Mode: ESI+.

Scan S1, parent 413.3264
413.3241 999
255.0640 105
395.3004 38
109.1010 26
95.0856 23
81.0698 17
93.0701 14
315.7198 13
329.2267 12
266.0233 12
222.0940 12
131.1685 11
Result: Low-mass fragments fit 109.1010 C8H13+, 95.0856 C7H11+, 93.0701 C7H9+, 81.0698 C6H9+. No formula scored well. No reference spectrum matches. Observed at 243 s.

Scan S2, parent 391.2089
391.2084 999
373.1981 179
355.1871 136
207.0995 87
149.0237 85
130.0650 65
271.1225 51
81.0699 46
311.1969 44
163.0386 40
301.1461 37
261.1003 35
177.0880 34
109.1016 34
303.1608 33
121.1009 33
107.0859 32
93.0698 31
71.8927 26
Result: Best ion formula, uncertain: C20H32NaO6+. Observed at 246 s.
Chance of each structure for C20H32O6 [M+Na]+: 0.07 Lyoniol B, CC1(O)CC23CC1CCC2C(C)(O)C1C2OC2C(C)(C)C1(O)C(O)C3O; 0.03 Rhomotoxin, CC1(O)CC23CC(O)C4(O)C(C5OC5C4(C)C)C(C)(O)C2CCC1C3O; 0.90 none of these
Peak formulas, by exact mass: 391.2084 = precursor; 373.1981 = C20H30NaO5+ loss of H2O; 311.1969 = C19H28NaO2+ loss of CH4O4; 207.0995 = C10H16NaO3+ loss of C10H16O3; 177.0880 = C9H14NaO2+; 163.0386 = C9H7O3+; 149.0237 = C8H5O3+; 109.1016 = C8H13+; 107.0859 = C8H11+; 93.0698 = C7H9+; 81.0699 = C6H9+

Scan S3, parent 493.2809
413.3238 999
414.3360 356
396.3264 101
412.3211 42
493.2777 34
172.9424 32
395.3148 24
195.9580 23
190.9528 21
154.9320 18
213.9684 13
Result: The ion is C27H42NO5S+. What was isolated is the M+1 isotope of that ion. Observed at 239 s.

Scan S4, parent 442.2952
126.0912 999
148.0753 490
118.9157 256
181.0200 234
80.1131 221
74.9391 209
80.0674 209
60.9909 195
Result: Low-mass fragments fit 126.0912 C7H12NO+. Tentative formulas, best first: C27H40NO4+, score 0.16. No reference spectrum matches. Observed at 244 s.

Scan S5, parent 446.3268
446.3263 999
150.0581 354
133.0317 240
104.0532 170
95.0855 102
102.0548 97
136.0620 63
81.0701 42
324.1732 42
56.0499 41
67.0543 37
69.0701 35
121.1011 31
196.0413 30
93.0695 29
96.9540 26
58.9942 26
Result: Best ion formula, uncertain: C27H44NO4+. A better scan would help confirm this. Observed at 237 s.

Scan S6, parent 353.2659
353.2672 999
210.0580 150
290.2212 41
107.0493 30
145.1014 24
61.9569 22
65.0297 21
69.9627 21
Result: Low-mass fragments fit 145.1014 C11H13+, 107.0493 C7H7O+. No formula scored well. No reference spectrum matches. Observed at 237 s.

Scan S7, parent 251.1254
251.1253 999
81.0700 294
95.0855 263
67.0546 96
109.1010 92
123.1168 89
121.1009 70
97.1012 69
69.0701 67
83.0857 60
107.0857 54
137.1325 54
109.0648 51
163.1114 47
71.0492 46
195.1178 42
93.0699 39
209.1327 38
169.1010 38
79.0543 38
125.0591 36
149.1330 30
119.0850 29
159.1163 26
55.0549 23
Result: C12H20NaO4+; most likely C12H20O4 as [M+Na]+. No structure assigned. Likely class: Fatty Acyls. Observed at 245 s.
Peak formulas, by exact mass: 251.1253 = precursor; 163.1114 = C11H15O+ loss of CH5NaO3; 159.1163 = C12H15+ loss of H5NaO4; 149.1330 = C11H17+ loss of CH3NaO4; 137.1325 = C10H17+ loss of C2H3NaO4; 125.0591 = C7H9O2+ loss of C5H11NaO2; 123.1168 = C9H15+ loss of C3H5NaO4; 119.0850 = C9H11+ loss of C3H9NaO4; 109.1010 = C8H13+ loss of C4H7NaO4; 109.0648 = C7H9O+ loss of C5H11NaO3; 107.0857 = C8H11+ loss of C4H9NaO4; 97.1012 = C7H13+ loss of C5H7NaO4; 95.0855 = C7H11+ loss of C5H9NaO4; 93.0699 = C7H9+ loss of C5H11NaO4; 83.0857 = C6H11+ loss of C6H9NaO4; 81.0700 = C6H9+ loss of C6H11NaO4; 79.0543 = C6H7+ loss of C6H13NaO4; 71.0492 = C4H7O+ loss of C8H13NaO3; 69.0701 = C5H9+ loss of C7H11NaO4; 67.0546 = C5H7+ loss of C7H13NaO4; 55.0549 = C4H7+ loss of C8H13NaO4

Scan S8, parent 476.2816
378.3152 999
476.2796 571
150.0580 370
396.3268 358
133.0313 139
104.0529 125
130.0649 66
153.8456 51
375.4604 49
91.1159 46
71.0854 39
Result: Low-mass fragments fit 130.0649 C9H8N+. Tentative formulas, best first: C27H42NO4S+, score 0.15. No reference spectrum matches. Observed at 239 s.

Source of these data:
Source given for the study: environmental samples
Instrument: Q Exactive
Preparation in this study: Extraction in 7:3 MeOH:water (bulk) or 9:1 ethanol:water (swabs), Oasis HLB SPE, Vanquish UHPLC Kinetex C18, Q Exactive positive-mode DDA.
Method: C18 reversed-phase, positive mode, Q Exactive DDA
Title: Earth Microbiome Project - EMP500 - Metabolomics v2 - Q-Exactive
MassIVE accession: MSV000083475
